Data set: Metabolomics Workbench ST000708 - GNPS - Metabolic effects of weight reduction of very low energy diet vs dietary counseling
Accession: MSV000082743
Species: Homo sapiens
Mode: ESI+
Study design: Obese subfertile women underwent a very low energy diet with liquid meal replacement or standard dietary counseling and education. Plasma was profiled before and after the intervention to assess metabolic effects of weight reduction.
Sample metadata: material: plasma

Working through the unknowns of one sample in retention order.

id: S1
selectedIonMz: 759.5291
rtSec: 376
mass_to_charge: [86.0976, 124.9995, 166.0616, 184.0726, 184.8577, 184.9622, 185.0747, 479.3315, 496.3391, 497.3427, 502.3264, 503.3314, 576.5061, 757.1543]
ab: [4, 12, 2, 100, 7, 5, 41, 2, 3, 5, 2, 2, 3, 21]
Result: Ion formula probably C40H76N2O9P+. This ion alone may not settle the call. Estimated probability 0.63.
Assigned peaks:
- m/z 124.9995 C2H6O4P+
- m/z 184.0726 C5H15NO4P+

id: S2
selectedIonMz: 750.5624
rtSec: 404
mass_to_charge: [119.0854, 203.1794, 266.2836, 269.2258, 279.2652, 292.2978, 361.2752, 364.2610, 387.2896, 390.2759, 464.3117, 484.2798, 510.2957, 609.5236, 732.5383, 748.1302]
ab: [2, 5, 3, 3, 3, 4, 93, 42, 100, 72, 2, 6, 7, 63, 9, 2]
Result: Ion formula probably C40H81NO9P+. Likely class: Glycerophospholipids. Estimated probability 0.73.
Assigned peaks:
- m/z 203.1794 C15H23+
- m/z 292.2978 C20H38N+
- m/z 361.2752 C23H37O3+
- m/z 387.2896 C25H39O3+
- m/z 390.2759 C20H41NO4P+
- m/z 609.5236 C34H74O6P+ loss of C6H7NO3

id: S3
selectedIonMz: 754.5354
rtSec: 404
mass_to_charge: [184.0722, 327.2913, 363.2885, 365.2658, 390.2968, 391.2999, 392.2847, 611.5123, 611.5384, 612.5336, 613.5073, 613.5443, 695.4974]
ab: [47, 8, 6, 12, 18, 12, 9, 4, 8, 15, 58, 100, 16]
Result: Ion formula probably C42H77NO8P+. This scan alone may not settle the call. Estimated probability 0.79.
Assigned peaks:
- m/z 184.0722 C5H15NO4P+
- m/z 363.2885 C23H39O3+
- m/z 391.2999 C28H39O+
- m/z 611.5384 C41H71O3+ loss of CH6NO5P
- m/z 612.5336 C40H70NO3+ loss of C2H7O5P
- m/z 695.4974 C40H72O7P+ loss of C2H5NO

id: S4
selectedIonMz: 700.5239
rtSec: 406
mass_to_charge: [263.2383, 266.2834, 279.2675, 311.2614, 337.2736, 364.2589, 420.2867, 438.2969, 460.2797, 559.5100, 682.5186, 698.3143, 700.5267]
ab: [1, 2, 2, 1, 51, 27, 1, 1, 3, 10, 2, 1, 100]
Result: A weak lead: PE O-34:3, C39H74NO7P, [M+H]+. Estimated probability 0.58.
Assigned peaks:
- m/z 266.2834 C18H36N+
- m/z 337.2736 C21H37O3+
- m/z 364.2589 C18H39NO4P+
- m/z 460.2797 C23H43NO6P+
- m/z 559.5100 C37H67O3+ loss of C2H8NO4P
- m/z 700.5267 C39H75NO7P+ (precursor)

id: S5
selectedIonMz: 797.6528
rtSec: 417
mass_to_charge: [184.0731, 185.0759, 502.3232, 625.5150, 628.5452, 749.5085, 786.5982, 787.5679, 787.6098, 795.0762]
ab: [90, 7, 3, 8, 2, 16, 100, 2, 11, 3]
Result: Composition C46H90N2O6P+; not identified further.

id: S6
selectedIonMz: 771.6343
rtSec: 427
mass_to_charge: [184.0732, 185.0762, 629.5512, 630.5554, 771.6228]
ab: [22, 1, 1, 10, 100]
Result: Likely the lipid SM 39:2;O2 (C44H87N2O6P, [M+H]+). Estimated probability 0.89.
Assigned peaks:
- m/z 184.0732 C5H15NO4P+
- m/z 630.5554 C37H77NO4P+ loss of C7H11NO2

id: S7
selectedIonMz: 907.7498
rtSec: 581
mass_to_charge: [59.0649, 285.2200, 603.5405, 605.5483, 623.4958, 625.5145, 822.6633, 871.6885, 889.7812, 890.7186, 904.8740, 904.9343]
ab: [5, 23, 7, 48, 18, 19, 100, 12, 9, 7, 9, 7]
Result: Ion formula probably C57H99N2O6+. This ion alone may not settle the call. Estimated probability 0.89.
Assigned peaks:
- m/z 285.2200 C20H29O+
- m/z 623.4958 C36H67N2O6+
- m/z 822.6633 C52H88NO6+ loss of C5H11N
- m/z 890.7186 C57H96NO6+ loss of NH3

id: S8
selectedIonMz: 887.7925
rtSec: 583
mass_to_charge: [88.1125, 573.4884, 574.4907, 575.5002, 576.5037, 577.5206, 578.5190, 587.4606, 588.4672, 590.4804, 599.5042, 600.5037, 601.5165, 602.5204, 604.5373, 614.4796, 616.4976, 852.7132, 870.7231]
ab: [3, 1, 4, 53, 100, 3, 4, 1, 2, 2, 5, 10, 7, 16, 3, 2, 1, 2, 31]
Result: Ion formula probably C56H104NO6+. What was isolated is the M+1 isotope of that ion.

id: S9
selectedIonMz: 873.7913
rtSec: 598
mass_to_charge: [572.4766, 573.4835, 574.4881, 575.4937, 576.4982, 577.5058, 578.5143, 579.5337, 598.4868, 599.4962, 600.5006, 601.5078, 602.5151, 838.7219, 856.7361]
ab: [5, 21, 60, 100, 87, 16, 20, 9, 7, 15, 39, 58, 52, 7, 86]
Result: Ion formula probably C56H105O6+.

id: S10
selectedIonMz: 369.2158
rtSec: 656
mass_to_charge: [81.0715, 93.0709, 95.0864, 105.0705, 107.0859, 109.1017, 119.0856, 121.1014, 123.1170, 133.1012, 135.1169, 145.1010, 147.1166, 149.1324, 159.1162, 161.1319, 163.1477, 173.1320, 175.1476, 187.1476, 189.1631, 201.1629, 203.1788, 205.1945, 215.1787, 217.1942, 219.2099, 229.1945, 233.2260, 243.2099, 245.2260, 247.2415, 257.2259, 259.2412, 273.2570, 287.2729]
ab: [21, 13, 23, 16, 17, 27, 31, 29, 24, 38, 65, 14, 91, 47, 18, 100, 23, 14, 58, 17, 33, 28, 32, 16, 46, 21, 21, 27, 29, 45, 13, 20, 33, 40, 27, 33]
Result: Low-mass fragments fit 173.1320 C13H17+, 163.1477 C12H19+, 161.1319 C12H17+, 159.1162 C12H15+, 149.1324 C11H17+, 147.1166 C11H15+, 145.1010 C11H13+, 135.1169 C10H15+, 133.1012 C10H13+, 123.1170 C9H15+, 121.1014 C9H13+, 119.0856 C9H11+, 109.1017 C8H13+, 107.0859 C8H11+, 105.0705 C8H9+, 95.0864 C7H11+, 93.0709 C7H9+. Tentative formulas, best first: C22H29N2O3+, score 0.16. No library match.

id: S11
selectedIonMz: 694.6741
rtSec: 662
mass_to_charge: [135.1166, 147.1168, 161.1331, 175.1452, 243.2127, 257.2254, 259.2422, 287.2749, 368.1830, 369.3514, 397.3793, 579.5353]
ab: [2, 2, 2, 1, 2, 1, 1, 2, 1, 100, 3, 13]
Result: Tentative formulas, best first: C44H88NO4+, score 0.27. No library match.

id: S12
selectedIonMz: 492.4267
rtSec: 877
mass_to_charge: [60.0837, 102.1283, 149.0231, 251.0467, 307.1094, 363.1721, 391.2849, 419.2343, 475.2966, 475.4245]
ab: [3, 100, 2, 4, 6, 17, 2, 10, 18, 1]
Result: Low-mass fragments fit 102.1283 C6H16N+. Tentative formulas, best first: C27H58NO6+, score 0.12. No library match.

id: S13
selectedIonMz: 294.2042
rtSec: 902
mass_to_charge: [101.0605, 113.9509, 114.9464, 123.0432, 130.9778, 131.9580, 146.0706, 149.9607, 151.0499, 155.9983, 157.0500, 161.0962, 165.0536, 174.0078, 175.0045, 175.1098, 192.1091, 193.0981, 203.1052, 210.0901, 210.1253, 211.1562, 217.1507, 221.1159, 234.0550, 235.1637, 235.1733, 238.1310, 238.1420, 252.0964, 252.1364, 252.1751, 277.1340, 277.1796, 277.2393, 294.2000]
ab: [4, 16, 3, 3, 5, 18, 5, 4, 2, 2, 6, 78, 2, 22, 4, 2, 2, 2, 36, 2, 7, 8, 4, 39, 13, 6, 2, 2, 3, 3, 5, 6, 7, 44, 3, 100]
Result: Tentative formulas, best first: C17H28NO3+, score 0.40. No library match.

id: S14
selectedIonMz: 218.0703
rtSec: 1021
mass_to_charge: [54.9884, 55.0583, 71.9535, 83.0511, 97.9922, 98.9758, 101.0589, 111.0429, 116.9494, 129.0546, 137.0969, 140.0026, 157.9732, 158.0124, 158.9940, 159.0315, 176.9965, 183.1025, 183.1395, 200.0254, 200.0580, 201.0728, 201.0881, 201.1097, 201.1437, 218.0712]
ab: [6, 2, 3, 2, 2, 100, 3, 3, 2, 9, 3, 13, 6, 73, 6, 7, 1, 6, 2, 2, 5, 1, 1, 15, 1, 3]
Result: Likely calcium adduct ion: CaC7H16NO4+. Estimated probability 0.62.
